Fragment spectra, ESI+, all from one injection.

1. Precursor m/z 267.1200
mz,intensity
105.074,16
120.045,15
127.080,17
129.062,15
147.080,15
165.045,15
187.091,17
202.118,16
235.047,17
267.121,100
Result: Tentative composition C12H20NaO5+. This spectrum alone may not be enough to confirm it. Much of the strong signal is not assigned to this ion. Retention time: 3.5 min.

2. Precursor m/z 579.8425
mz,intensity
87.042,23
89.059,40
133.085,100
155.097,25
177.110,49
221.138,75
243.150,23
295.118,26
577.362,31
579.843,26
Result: Fragments with one fitting formula: 89.059 C4H9O2+. Retention time: 3.7 min.

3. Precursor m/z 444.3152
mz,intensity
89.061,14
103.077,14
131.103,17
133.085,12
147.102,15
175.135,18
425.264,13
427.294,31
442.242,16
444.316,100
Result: Tentative composition C20H46NO9+. Retention time: 3.9 min.

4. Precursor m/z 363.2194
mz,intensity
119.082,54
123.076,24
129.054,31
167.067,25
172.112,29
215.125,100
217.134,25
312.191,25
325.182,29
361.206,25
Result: Fragments with one fitting formula: 172.112 C12H14N+. Retention time: 4.1 min.

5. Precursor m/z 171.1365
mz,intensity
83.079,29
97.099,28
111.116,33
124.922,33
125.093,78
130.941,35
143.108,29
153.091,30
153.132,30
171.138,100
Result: Tentative composition C10H19O2+. Possibly formed in the source. Much of the strong signal is not assigned to this ion. Retention time: 4.4 min.

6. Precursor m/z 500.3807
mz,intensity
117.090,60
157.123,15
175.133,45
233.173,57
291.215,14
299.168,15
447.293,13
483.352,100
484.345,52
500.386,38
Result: Unassigned. Retention time: 4.6 min.

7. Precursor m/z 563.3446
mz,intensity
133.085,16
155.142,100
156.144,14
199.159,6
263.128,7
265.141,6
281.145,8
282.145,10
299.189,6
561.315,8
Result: Unknown. Retention time: 4.7 min.

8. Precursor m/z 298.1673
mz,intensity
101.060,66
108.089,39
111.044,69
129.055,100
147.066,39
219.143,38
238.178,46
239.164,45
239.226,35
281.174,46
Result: Fragments with one fitting formula: 101.060 C5H9O2+. Retention time: 4.7 min.

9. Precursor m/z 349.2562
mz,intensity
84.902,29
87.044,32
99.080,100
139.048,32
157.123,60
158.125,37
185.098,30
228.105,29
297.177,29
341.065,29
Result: Tentative composition C18H37O6+. Much of the strong signal is not assigned to this ion. Retention time: 4.7 min.

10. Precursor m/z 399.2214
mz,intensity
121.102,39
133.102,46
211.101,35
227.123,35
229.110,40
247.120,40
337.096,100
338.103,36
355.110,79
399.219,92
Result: Fragments with one fitting formula: 133.102 C10H13+, 121.102 C9H13+. Retention time: 4.7 min.

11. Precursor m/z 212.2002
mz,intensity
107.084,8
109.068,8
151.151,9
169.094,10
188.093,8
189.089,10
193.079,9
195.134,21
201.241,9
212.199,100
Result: Tentative composition C13H26NO+. Retention time: 5.0 min.

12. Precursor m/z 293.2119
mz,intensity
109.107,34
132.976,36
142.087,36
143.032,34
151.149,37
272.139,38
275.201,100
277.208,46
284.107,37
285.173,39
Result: Losses from the precursor: H2O to 275.201. Fragments with one fitting formula: 151.149 C11H19+. Retention time: 5.0 min.

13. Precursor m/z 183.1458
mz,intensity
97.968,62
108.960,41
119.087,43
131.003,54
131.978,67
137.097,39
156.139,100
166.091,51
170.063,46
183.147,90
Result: Not annotated. Retention time: 5.1 min.

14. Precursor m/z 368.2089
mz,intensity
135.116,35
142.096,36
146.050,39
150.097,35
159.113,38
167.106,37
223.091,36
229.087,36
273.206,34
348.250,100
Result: Fragments with one fitting formula: 142.096 C6H12N3O+, 135.116 C10H15+. Retention time: 5.2 min.

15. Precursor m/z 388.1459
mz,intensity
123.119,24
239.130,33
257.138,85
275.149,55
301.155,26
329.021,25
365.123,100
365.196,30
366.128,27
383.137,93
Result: Not annotated. Retention time: 5.2 min.

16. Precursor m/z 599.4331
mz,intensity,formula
99.079,23,C6H11O+
115.074,27,
117.090,91,C6H13O2+
118.096,16,
175.132,100,C9H19O3+
233.173,59,C12H25O4+
291.212,25,
292.219,19,C22H28+•
597.292,15,
599.431,54,C30H63O11+ precursor
Result: Tentatively PPG (10), CC(O)COC(C)COC(C)COC(C)COC(C)COC(C)COC(C)COC(C)COC(C)COC(C)CO (C30H62O11, [M+H]+). Likely class: Organooxygen compounds. Retention time: 5.2 min.
Structure candidates for C30H62O11 [M+H]+, most likely first: PPG (10), CC(O)COC(C)COC(C)COC(C)COC(C)COC(C)COC(C)COC(C)COC(C)COC(C)CO: 54%; CC(O)COC(C)COC(C)COC(C)COC(C)COCC(C)OCC(C)OCC(C)OCC(C)OCC(C)O: 19%; not listed: 27%

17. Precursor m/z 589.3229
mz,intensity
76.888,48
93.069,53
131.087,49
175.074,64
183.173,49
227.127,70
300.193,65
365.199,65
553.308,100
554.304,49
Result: Tentative composition C29H49O12+. This scan alone may not settle the call. Much of the strong signal is not assigned to this ion. Retention time: 5.3 min.

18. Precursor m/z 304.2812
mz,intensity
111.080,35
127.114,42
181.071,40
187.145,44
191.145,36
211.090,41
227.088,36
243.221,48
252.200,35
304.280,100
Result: Unknown. Retention time: 5.3 min.

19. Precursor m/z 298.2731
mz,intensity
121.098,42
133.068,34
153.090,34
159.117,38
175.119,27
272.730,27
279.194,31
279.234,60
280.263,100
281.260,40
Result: The ion is C18H36NO2+. Much of the strong signal is not assigned to this ion. Retention time: 5.3 min.

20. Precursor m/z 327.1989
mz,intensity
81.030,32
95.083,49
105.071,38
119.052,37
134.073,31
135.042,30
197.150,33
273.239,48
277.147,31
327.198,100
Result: Tentative composition C14H31O8+. This spectrum alone may not be enough to confirm it. Much of the strong signal is not assigned to this ion. Retention time: 5.7 min.

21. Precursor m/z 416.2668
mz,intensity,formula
133.087,21,C6H13O3+
151.095,37,
267.168,15,
285.173,25,
303.184,28,
319.283,100,C18H39O4+
320.283,21,
375.160,25,
393.155,36,
411.173,18,
Result: Tentative composition C18H42NO7S+. This scan alone may not settle the call. Retention time: 6.0 min.

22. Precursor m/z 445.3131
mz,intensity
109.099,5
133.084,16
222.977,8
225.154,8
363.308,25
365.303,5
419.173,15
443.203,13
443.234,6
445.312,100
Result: No confident match or formula. Retention time: 6.1 min.

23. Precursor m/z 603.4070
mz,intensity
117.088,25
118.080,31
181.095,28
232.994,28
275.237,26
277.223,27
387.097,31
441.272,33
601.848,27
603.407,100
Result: Tentative composition C30H60NaO10+. Another ion of the same compound would help confirm this. Much of the strong signal is not assigned to this ion. Retention time: 6.2 min.

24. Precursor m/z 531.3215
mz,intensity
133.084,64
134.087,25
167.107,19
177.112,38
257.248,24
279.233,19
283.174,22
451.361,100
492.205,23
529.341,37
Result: Tentative composition C24H51O10S+. This scan alone may not settle the call. Retention time: 6.4 min.

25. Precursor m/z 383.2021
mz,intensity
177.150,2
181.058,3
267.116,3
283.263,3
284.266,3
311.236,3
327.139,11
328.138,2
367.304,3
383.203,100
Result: Tentatively Tributyl citrate, CCCCOC(=O)CC(O)(CC(=O)OCCCC)C(=O)OCCCC (C18H32O7, [M+Na]+). Retention time: 6.5 min.

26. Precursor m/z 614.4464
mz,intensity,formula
103.041,11,
207.110,11,
227.199,100,C14H27O2+
291.222,11,
319.223,12,
320.232,15,C20H32O3+•
581.372,10,
597.421,11,C30H61O11+
612.449,11,
614.445,43,C30H64NO11+ precursor
Result: Tentative composition C30H64NO11+. Retention time: 6.5 min.
Structure candidates for C30H60O11 [M+NH4]+, most likely first: CCCCCCCCCCCC(=O)OCCOCCOCCOCCOCCOCCOCCOCCOCCO: 45%; not listed: 55%

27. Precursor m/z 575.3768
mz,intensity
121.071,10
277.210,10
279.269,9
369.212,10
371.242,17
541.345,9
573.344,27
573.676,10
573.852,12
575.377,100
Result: Tentative composition C28H56NaO10+. Another ion of the same compound would help confirm this. Retention time: 6.5 min.

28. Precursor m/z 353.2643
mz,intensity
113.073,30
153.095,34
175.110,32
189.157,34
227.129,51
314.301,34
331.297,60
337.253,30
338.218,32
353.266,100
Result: Tentative composition C19H38NaO4+. Another ion of the same compound would help confirm this. Much of the strong signal is not assigned to this ion. Retention time: 6.6 min.

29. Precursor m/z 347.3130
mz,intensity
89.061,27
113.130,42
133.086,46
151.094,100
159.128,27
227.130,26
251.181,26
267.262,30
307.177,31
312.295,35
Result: Tentative composition C20H43O4+. This scan alone may not settle the call. Much of the strong signal is not assigned to this ion. Retention time: 6.9 min.

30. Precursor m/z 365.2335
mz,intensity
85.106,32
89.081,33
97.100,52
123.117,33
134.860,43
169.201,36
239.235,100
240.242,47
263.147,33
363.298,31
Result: Tentative composition C21H33O5+. This spectrum alone may not be enough to confirm it. Much of the strong signal is not assigned to this ion. Retention time: 6.9 min.

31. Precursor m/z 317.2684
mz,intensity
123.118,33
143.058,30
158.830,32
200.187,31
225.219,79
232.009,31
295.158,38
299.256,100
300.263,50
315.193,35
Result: The ion is C18H37O4+. Much of the strong signal is not assigned to this ion. Retention time: 7.0 min.

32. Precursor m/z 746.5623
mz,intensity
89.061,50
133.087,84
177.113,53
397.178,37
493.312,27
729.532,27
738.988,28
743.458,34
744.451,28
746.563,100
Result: Tentative composition C37H80NO13+. Retention time: 7.1 min.

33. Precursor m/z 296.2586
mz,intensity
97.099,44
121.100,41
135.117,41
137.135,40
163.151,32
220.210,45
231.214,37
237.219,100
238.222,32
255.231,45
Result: Tentative composition C18H34NO2+. Much of the strong signal is not assigned to this ion. Retention time: 7.3 min.

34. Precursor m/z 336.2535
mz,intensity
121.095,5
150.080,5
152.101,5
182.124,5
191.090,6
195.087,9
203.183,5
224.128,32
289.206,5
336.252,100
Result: Tentative composition C20H34NO3+. Retention time: 7.4 min.

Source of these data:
Species: Homo sapiens
Acquired on: maXis
Study design: Forensic study of skin chemistry from swabs of volunteers' hands (fingers and palm) and of their personal objects such as phones, keys and wallets. Samples come from many healthy volunteers, analysed by LC-MS/MS.
Clinical group: healthy
Material: skin swab, ring finger
Extract: ethanol-water (1:1)
Method: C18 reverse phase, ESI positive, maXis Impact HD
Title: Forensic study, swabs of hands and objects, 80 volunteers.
